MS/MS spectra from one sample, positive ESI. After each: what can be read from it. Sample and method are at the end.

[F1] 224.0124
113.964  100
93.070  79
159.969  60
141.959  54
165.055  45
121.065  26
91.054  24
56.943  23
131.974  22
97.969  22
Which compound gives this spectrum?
Reads as inorganic or metal-containing ion. Estimated probability 0.80. Retention 8.1 min.

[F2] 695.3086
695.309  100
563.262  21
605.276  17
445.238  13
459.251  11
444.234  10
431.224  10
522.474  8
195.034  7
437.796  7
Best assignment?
Ion formula probably C39H43N4O8+. A better scan would help confirm this. Estimated probability 0.70. Retention 8.1 min.
Ranked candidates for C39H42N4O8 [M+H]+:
C=Cc1c(C)c2cc3[nH]c(cc4nc(cc5nc(cc1[nH]2)C(C)=C5CCC(=O)OC1OC(CO)C(O)C1O)C(CCC(=O)O)=C4C)c(C)c3C=C 20%
not listed 80%
Assigned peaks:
605.276 C36H37N4O5+ loss of C3H6O3
695.309 C39H43N4O8+ precursor

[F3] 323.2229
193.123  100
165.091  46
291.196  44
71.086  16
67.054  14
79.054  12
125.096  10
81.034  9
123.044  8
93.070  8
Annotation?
Ion C19H31O4+, likely [M+H]+ of C19H30O4; structure open. A better scan would help confirm this. Estimated probability 0.71. Retention 8.1 min.
Assigned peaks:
67.054 C5H7+
71.086 C5H11+
79.054 C6H7+
81.034 C5H5O+
93.070 C7H9+
123.044 C7H7O2+
125.096 C8H13O+
165.091 C10H13O2+
193.123 C12H17O2+
291.196 C18H27O3+ loss of CH4O

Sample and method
Organism: Mus musculus
Acquired on: Q Exactive
Dataset: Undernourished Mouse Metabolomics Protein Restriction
